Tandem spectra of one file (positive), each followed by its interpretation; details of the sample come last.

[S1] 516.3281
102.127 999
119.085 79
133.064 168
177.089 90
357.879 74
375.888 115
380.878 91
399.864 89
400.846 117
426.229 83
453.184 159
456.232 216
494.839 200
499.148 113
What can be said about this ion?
Fragments with one fitting formula: 119.085 C9H11+, 102.127 C6H16N+. No confident formula. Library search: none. Retention time: 452 s.

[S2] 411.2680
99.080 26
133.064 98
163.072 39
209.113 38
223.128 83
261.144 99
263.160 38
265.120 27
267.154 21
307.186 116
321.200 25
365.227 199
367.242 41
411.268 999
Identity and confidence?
Neutral losses: C2H6O to 365.227. Fragments with one fitting formula: 99.080 C6H11O+. No confident formula. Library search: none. Retention time: 454 s.

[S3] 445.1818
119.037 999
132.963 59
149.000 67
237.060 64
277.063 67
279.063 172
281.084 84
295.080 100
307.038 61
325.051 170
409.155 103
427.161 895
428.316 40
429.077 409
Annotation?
The ion is C24H29O8+. This scan alone may not settle the call. Much of the strong signal is not assigned to this ion. Retention time: 457 s.

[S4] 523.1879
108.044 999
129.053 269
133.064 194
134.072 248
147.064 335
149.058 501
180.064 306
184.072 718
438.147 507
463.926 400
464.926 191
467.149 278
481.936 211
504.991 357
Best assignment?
Fragments with one fitting formula: 108.044 C6H6NO+. Candidate ion formulas, none certain: C24H31N2O11+ 0.14. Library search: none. Retention time: 461 s.

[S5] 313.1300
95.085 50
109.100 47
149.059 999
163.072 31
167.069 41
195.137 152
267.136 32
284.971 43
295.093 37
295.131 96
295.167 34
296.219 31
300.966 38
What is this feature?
Fragments with one fitting formula: 95.085 C7H11+. Candidate ion formulas, none certain: C13H21N4O3S+ 0.14. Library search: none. Retention time: 474 s.

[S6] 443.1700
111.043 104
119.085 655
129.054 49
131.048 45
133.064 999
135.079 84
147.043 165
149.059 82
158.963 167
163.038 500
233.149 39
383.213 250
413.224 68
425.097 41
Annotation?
Fragments with one fitting formula: 135.079 C9H11O+, 119.085 C9H11+, 111.043 C6H7O2+. No confident formula. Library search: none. Retention time: 476 s.

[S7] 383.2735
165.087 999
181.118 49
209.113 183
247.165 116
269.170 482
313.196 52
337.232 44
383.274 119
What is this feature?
No confident formula. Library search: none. Retention time: 478 s.

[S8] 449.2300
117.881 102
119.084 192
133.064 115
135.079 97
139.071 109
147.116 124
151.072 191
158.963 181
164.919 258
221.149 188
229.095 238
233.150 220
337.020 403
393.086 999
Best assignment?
Fragments with one fitting formula: 147.116 C11H15+, 135.079 C9H11O+, 119.084 C9H11+. No confident formula. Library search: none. Retention time: 481 s.

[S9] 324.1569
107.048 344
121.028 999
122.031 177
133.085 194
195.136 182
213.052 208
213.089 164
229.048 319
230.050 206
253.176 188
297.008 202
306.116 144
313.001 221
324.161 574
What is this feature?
Ion formula probably C20H22NO3+. This scan alone may not settle the call. Retention time: 502 s.
Annotated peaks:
- 213.089 C14H13O2+ loss of C6H9NO
- 213.052 C13H9O3+ loss of C7H13N
- 121.028 C7H5O2+
- 107.048 C7H7O+

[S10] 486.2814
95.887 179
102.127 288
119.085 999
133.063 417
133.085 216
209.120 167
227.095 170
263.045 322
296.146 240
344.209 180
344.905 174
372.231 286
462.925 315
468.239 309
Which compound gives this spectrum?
Fragments with one fitting formula: 133.085 C6H13O3+, 119.085 C9H11+, 102.127 C6H16N+. Possible markers: 133.085 (polyethylene glycol unit). No confident formula. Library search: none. Retention time: 510 s.

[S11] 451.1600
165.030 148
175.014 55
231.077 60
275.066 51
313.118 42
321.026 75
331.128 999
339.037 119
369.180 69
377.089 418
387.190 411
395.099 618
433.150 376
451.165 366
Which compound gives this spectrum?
Neutral losses: H2O to 433.150, C4H8 to 395.099. Candidate ion formulas, none certain: C19H33O8P2+ 0.58. The first would be C19H32O8P2 as [M+H]+. If C19H33O8P2+: fragments: 433.150 C19H31O7P2+, 395.099 C15H25O8P2+, 377.089 C15H23O7P2+, 369.180 C19H30O5P+, 339.037 C11H17O8P2+, 321.026 C11H15O7P2+, 313.118 C15H22O5P+, 231.077 C10H16O4P+, 175.014 C6H8O4P+, 165.030 C5H10O4P+. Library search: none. Retention time: 512 s.

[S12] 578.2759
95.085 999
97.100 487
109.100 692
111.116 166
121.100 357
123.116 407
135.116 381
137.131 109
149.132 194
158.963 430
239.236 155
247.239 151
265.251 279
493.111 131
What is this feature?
Candidate ion formulas, none certain: C26H44NO13+ 0.80. The first would be C26H40O13 as [M+NH4]+. If C26H44NO13+: main product ions: 265.251 C18H33O+, 247.239 C18H31+, 239.236 C16H31O+, 149.132 C11H17+, 137.131 C10H17+, 135.116 C10H15+, 123.116 C9H15+, 121.100 C9H13+, 111.116 C8H15+, 109.100 C8H13+, 97.100 C7H13+, 95.085 C7H11+. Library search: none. Retention time: 515 s.

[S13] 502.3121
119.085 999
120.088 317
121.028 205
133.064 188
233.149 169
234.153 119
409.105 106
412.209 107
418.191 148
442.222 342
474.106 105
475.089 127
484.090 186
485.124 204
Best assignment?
Fragments with one fitting formula: 119.085 C9H11+. No confident formula. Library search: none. Retention time: 518 s.

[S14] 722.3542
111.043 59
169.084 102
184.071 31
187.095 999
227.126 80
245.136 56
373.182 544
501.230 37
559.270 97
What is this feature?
Ion C33H56NO16+, likely [M+NH4]+ of C33H52O16; structure open. Likely class: Carboxylic acids and derivatives. Retention time: 521 s.
Annotated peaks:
- 559.270 C27H43O12+ loss of C6H13NO4
- 373.182 C18H29O8+
- 245.136 C12H21O5+
- 227.126 C12H19O4+
- 187.095 C9H15O4+
- 169.084 C9H13O3+
- 111.043 C6H7O2+

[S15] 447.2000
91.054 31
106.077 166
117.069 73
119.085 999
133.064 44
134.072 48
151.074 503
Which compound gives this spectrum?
Ion C24H31O8+, likely [M+H]+ of C24H30O8; structure open. Retention time: 523 s.
Annotated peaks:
- 151.074 C9H11O2+
- 133.064 C9H9O+
- 119.085 C9H11+
- 117.069 C9H9+
- 106.077 C8H10+•
Structure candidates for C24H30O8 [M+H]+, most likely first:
- 12% COc1ccc(C2OC3COC(c4ccc(C)c(C)c4)OC3C(C(O)CO)O2)cc1OC
- 9% COc1ccc(C2OCC3OC(c4ccc(C)c(C)c4)OC(C(O)CO)C3O2)cc1OC
- 79% something else

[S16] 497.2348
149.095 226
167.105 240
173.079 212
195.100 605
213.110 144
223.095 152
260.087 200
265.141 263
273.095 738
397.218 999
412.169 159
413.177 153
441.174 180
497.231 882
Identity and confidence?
Neutral losses: C4H8 to 441.174. Candidate ion formulas, none certain: C25H37O10+ 0.77. If C25H37O10+: fragments: 441.174 C21H29O10+, 413.177 C20H29O9+, 397.218 C21H33O7+, 273.095 C12H17O7+, 265.141 C15H21O4+, 223.095 C12H15O4+, 213.110 C11H17O4+, 195.100 C11H15O3+, 173.079 C8H13O4+, 167.105 C10H15O2+, 149.095 C10H13O+. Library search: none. Retention time: 529 s.

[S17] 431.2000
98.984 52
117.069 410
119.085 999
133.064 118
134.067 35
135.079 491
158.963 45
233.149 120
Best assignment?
Ion formula probably C24H31O7+. This scan alone may not settle the call. Retention time: 531 s.
Annotated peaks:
- 135.079 C9H11O+
- 133.064 C9H9O+
- 119.085 C9H11+
- 117.069 C9H9+

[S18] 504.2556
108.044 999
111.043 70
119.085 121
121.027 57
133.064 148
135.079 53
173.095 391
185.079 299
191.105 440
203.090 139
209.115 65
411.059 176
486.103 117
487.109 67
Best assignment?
Ion formula probably C27H38NO8+. Retention time: 535 s.
Annotated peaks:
- 209.115 C12H17O3+
- 203.090 C9H15O5+
- 191.105 C12H15O2+
- 185.079 C9H13O4+
- 173.095 C12H13O+
- 135.079 C9H11O+
- 133.064 C9H9O+
- 121.027 C7H5O2+
- 119.085 C9H11+
- 111.043 C6H7O2+
- 108.044 C6H6NO+

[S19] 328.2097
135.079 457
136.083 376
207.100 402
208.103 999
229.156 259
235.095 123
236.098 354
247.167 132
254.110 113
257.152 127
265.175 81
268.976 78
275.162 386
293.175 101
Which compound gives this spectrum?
Ion C17H30NO5+, likely [M+NH4]+ of C17H26O5; structure open. Retention time: 543 s.

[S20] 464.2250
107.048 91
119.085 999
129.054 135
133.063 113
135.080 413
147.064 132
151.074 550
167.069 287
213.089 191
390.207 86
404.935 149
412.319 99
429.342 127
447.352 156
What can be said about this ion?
Ion formula probably C24H34NO8+. This scan alone may not settle the call. Retention time: 544 s.
Annotated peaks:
- 213.089 C14H13O2+
- 167.069 C9H11O3+
- 151.074 C9H11O2+
- 147.064 C6H11O4+
- 135.080 C9H11O+
- 129.054 C6H9O3+
- 119.085 C9H11+
- 107.048 C7H7O+

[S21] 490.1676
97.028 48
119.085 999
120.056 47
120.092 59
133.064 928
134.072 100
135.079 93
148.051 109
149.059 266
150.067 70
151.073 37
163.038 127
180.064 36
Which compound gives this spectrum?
Candidate ion formulas, none certain: C24H28NO10+ 0.81. If C24H28NO10+: main product ions: 163.038 C9H7O3+, 149.059 C9H9O2+, 135.079 C9H11O+, 133.064 C9H9O+, 119.085 C9H11+, 97.028 C5H5O2+. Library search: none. Retention time: 545 s.

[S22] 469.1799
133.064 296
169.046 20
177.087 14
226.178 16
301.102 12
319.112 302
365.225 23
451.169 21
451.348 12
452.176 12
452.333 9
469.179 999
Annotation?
Ion formula probably C24H30NaO8+. This scan alone may not settle the call. Retention time: 549 s.
Annotated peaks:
- 469.179 C24H30NaO8+ (precursor)
- 451.169 C24H28NaO7+ loss of H2O
- 319.112 C15H20NaO6+ loss of C9H10O2
- 301.102 C15H18NaO5+ loss of C9H12O3
- 177.087 C9H14NaO2+
- 169.046 C6H10NaO4+
- 133.064 C9H9O+

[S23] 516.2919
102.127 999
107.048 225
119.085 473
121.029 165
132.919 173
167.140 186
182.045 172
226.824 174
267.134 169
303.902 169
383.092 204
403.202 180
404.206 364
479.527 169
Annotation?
Fragments with one fitting formula: 119.085 C9H11+, 102.127 C6H16N+. No confident formula. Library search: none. Retention time: 551 s.

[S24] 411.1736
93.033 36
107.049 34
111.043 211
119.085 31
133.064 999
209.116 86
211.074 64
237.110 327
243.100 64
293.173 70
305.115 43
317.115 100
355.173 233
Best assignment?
Ion formula probably C22H28NaO6+. Another ion of the same compound would help confirm this. Retention time: 553 s.
Annotated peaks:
- 305.115 C20H17O3+ loss of C2H11NaO3
- 293.173 C17H25O4+ loss of C5H3NaO2
- 243.100 C15H15O3+ loss of C7H13NaO3
- 237.110 C13H17O4+ loss of C9H11NaO2
- 211.074 C14H11O2+
- 209.116 C12H17O3+
- 133.064 C9H9O+
- 111.043 C6H7O2+

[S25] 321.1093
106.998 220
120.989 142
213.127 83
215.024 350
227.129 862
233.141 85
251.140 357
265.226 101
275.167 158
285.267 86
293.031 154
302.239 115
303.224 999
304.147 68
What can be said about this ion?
The ion is C20H17O4+. This scan alone may not settle the call. Much of the strong signal is not assigned to this ion. Retention time: 556 s.

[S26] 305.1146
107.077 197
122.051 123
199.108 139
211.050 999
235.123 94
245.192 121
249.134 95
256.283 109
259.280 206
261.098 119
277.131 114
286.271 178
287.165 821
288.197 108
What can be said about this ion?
The ion is C20H17O3+. This scan alone may not settle the call. Much of the strong signal is not assigned to this ion. Retention time: 558 s.

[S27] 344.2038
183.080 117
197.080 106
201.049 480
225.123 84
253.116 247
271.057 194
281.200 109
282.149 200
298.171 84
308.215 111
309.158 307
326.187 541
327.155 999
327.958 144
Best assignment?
Ion formula probably C17H30NO6+. This scan alone may not settle the call. Much of the strong signal is not assigned to this ion. Retention time: 560 s.

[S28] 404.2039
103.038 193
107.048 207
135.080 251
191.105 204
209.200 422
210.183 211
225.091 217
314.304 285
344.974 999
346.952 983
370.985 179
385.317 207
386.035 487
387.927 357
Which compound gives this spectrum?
Ion formula probably C22H30NO6+. This scan alone may not settle the call. Retention time: 567 s.

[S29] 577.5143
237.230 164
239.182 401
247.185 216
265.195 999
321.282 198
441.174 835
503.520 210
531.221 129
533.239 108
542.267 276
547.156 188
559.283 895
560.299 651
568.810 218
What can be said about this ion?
The ion is C37H69O4+. This scan alone may not settle the call. Retention time: 573 s.

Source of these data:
Source: Homo sapiens
MS platform: LTQ Orbitrap Velos
Preparation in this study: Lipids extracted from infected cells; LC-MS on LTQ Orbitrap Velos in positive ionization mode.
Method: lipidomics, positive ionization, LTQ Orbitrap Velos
Strain: 2B4
Material: cells
Time: 12 h post-infection
Dose: MOI 5
Treatment: icSARS-CoV delta ORF6 mutant infection
Title: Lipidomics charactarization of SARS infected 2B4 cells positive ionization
